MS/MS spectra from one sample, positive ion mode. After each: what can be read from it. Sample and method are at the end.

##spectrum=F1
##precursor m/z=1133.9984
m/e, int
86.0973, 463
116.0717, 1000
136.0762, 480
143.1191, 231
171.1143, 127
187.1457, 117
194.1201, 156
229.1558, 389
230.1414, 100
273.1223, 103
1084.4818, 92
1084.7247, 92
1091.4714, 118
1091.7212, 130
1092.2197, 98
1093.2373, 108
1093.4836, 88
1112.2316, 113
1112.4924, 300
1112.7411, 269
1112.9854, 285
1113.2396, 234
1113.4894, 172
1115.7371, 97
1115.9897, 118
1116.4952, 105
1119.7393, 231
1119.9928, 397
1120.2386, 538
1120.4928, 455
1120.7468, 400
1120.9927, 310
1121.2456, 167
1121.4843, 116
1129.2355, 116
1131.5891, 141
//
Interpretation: Neutral losses: H2O to 1115.9897. By mass alone: 143.1191 C7H15N2O+, 116.0717 C5H10NO2+, 86.0973 C5H12N+. Commonly read as 86.0973 (leucine or isoleucine immonium), though other structures fit. Retention time: 5.1 min.

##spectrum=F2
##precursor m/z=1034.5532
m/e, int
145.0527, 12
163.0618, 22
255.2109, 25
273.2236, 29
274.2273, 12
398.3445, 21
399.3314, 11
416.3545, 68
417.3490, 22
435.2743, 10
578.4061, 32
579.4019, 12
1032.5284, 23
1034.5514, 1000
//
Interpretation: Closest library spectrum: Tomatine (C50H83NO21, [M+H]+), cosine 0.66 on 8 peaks; too weak to name it. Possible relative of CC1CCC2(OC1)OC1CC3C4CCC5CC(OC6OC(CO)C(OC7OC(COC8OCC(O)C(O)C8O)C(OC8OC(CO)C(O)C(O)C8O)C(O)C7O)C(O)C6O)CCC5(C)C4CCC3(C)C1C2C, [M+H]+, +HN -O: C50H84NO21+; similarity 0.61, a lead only. Retention time: 4.6 min.

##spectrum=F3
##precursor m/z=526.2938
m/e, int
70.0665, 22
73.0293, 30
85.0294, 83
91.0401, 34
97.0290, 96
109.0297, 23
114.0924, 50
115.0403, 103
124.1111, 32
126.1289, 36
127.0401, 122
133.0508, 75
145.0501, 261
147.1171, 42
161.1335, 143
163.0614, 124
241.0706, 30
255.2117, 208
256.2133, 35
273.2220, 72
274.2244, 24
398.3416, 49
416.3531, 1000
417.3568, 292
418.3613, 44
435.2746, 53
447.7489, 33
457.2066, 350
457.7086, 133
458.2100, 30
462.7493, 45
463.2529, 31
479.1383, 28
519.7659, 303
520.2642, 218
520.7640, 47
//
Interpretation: By mass alone: 161.1335 C12H17+, 127.0401 C6H7O3+, 115.0403 C5H7O3+, 114.0924 C6H12NO+, 85.0294 C4H5O2+. Retention time: 4.6 min.

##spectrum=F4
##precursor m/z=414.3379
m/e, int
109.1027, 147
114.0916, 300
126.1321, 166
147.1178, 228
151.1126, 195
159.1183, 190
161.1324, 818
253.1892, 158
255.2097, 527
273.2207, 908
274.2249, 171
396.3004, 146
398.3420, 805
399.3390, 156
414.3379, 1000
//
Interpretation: Best ion formula, uncertain: C27H44NO2+. The call may need more than this one scan. Retention time: 4.5 min.

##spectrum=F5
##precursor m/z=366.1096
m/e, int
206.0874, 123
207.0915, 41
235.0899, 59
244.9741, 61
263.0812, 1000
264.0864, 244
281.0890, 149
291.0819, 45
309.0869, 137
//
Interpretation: Ranked ion formulas (unconfirmed): C15H22NNaO6P+ (score 0.22, explains 87%). Retention time: 4.8 min.

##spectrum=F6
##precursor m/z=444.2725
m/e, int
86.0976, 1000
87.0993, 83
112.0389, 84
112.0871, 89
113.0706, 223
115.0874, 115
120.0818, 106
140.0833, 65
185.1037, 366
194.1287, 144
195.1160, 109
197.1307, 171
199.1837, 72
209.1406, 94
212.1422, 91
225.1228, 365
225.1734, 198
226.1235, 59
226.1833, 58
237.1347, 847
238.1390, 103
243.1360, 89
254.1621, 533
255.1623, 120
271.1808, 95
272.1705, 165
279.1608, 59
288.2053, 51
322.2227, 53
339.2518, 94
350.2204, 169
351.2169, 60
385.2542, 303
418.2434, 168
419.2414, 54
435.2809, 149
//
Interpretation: By mass alone: 120.0818 C8H10N+, 115.0874 C5H11N2O+, 112.0871 C5H10N3+, 86.0976 C5H12N+. Commonly read as 86.0976 (leucine or isoleucine immonium), though other structures fit. Retention time: 5.0 min.

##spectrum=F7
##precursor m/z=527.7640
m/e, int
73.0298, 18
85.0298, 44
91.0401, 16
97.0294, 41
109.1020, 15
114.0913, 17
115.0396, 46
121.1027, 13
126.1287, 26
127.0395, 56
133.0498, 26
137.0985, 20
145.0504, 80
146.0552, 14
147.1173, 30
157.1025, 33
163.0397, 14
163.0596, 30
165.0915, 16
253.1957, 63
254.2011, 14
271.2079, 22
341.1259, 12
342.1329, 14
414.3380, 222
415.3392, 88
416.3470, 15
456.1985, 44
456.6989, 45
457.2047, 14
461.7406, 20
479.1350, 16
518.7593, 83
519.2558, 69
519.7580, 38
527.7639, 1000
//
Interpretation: By mass alone: 157.1025 C12H13+, 147.1173 C11H15+, 126.1287 C8H16N+, 121.1027 C9H13+, 115.0396 C5H7O3+, 109.1020 C8H13+, 97.0294 C5H5O2+, 91.0401 C3H7O3+, 85.0298 C4H5O2+, 73.0298 C3H5O2+. Retention time: 4.5 min.

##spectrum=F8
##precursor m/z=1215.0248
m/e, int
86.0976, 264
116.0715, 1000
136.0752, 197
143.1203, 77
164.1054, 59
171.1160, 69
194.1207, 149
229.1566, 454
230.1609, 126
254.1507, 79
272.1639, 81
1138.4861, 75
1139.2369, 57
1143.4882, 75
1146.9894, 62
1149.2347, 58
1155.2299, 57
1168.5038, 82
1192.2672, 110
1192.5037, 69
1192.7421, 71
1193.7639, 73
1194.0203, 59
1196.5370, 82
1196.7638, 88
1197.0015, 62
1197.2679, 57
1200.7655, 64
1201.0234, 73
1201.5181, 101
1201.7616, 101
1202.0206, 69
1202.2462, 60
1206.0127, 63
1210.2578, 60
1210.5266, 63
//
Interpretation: By mass alone: 116.0715 C5H10NO2+, 86.0976 C5H12N+. Commonly read as 86.0976 (leucine or isoleucine immonium), though other structures fit. Retention time: 5.0 min.

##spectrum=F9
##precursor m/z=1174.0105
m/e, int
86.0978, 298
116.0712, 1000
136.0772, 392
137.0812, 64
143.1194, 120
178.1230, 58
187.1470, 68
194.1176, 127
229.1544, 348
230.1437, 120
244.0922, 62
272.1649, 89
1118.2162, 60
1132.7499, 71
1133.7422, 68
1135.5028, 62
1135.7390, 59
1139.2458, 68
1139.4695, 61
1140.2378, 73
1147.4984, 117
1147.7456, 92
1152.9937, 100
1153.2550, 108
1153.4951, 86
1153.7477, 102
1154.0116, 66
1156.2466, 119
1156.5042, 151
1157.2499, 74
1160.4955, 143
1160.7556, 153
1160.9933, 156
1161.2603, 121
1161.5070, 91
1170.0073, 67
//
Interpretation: By mass alone: 143.1194 C7H15N2O+, 136.0772 C8H10NO+, 116.0712 C5H10NO2+, 86.0978 C5H12N+. Commonly read as 136.0772 (tyrosine immonium), 86.0978 (leucine or isoleucine immonium), though other structures fit. Retention time: 5.0 min.

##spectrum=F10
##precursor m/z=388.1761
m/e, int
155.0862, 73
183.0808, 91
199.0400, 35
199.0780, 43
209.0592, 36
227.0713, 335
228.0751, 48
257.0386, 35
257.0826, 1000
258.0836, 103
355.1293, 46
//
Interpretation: C21H26NO6+; most likely C21H22O6 as [M+NH4]+. No structure assigned. Retention time: 4.7 min.
Annotated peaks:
  257.0826 = C15H13O4+ (C6H13NO2 lost)
  227.0713 = C14H11O3+ (C7H15NO3 lost)
  183.0808 = C13H11O+
  155.0862 = C12H11+

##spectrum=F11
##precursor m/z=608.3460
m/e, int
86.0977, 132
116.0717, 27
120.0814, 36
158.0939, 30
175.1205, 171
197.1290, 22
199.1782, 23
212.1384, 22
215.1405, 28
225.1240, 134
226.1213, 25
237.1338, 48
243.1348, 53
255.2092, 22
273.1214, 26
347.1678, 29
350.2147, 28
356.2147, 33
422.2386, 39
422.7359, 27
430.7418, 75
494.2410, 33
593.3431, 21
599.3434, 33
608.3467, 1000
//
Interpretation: By mass alone: 120.0814 C8H10N+, 116.0717 C5H10NO2+, 86.0977 C5H12N+. Commonly read as 120.0814 (phenylalanine immonium), 86.0977 (leucine or isoleucine immonium), though other structures fit. Retention time: 4.6 min.

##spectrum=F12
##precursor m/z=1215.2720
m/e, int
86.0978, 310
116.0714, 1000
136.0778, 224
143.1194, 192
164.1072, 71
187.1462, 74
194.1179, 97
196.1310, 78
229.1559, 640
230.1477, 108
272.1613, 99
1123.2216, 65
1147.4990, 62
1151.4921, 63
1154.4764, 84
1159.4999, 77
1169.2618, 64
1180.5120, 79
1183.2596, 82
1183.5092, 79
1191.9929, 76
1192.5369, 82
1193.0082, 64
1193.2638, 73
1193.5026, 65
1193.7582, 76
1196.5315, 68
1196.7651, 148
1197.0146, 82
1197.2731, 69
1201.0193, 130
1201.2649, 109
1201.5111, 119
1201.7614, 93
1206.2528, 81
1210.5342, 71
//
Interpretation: By mass alone: 143.1194 C7H15N2O+, 116.0714 C5H10NO2+, 86.0978 C5H12N+. Commonly read as 86.0978 (leucine or isoleucine immonium), though other structures fit. Retention time: 5.0 min.

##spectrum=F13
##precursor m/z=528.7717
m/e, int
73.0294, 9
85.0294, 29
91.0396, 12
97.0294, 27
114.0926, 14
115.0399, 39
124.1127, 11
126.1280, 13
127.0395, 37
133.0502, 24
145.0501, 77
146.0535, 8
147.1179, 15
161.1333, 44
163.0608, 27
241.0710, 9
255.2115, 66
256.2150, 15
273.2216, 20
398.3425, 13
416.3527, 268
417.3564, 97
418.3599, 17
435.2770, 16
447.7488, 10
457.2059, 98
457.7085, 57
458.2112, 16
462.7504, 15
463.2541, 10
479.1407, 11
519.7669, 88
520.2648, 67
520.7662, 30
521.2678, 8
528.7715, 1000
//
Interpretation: By mass alone: 161.1333 C12H17+, 147.1179 C11H15+, 115.0399 C5H7O3+, 114.0926 C6H12NO+, 97.0294 C5H5O2+, 85.0294 C4H5O2+. Retention time: 4.6 min.

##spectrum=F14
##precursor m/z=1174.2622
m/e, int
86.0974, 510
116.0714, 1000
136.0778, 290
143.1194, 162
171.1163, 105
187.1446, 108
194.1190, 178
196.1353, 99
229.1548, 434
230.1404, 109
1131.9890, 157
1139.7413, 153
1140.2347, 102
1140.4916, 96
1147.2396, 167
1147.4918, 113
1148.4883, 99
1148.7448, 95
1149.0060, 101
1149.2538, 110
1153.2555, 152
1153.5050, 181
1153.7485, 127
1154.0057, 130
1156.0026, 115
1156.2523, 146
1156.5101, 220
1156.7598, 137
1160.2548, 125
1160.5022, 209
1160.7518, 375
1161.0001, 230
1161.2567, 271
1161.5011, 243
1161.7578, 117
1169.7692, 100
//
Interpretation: Neutral losses: H2O to 1156.2523. By mass alone: 143.1194 C7H15N2O+, 116.0714 C5H10NO2+, 86.0974 C5H12N+. Commonly read as 86.0974 (leucine or isoleucine immonium), though other structures fit. Retention time: 5.0 min.

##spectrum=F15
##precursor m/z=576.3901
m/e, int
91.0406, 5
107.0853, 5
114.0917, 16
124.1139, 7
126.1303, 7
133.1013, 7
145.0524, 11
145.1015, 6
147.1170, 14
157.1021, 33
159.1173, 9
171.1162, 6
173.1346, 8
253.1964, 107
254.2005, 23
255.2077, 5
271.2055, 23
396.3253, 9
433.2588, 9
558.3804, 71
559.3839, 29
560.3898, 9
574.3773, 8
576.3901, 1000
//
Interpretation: Tentatively 3beta-{O-glucopyranosyloxy}-22alphaN-spirosol-5-ene, CC1CCC2(NC1)OC1CC3C4CC=C5CC(OC6OC(CO)C(O)C(O)C6O)CCC5(C)C4CCC3(C)C1C2C or a related isomer (C33H53NO7, [M+H]+). Class: Steroids and steroid derivatives. Retention time: 4.5 min.
Candidates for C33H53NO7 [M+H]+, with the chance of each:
  3beta-{O-glucopyranosyloxy}-22alphaN-spirosol-5-ene, CC1CCC2(NC1)OC1CC3C4CC=C5CC(OC6OC(CO)C(O)C(O)C6O)CCC5(C)C4CCC3(C)C1C2C 0.56
  not listed 0.44
Annotated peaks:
  576.3901 = precursor
  558.3804 = C33H52NO6+ (H2O lost)
  433.2588 = C25H37O6+ (C8H17NO lost)
  253.1964 = C19H25+
  173.1346 = C13H17+
  159.1173 = C12H15+
  157.1021 = C12H13+
  147.1170 = C11H15+
  145.1015 = C11H13+
  133.1013 = C10H13+
  124.1139 = C8H14N+
  114.0917 = C6H12NO+
  107.0853 = C8H11+
  91.0406 = C3H7O3+

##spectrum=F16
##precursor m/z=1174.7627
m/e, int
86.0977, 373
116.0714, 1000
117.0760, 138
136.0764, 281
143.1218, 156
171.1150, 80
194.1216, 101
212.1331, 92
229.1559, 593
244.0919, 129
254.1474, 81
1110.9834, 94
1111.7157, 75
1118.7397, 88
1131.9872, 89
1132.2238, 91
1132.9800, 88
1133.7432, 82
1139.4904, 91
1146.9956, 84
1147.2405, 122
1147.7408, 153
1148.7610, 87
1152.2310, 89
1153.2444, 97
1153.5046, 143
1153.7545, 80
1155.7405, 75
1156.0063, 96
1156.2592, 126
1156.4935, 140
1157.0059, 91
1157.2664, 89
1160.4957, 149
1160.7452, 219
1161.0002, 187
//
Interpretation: By mass alone: 116.0714 C5H10NO2+, 86.0977 C5H12N+. Commonly read as 86.0977 (leucine or isoleucine immonium), though other structures fit. Retention time: 5.0 min.

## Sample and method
Source given for the study: food metagenome
Instrument: maXis
Preparation in this study: Food samples extracted following Global FoodOmics protocol; analysed by untargeted LC-MS/MS on a maXis qTOF instrument; injection volume and dilution vary.
Method: dilution 1x
Material: tomato paste
Dataset: GFOP - subsets - Qemistree
Keywords: food, global foodomics
Accession: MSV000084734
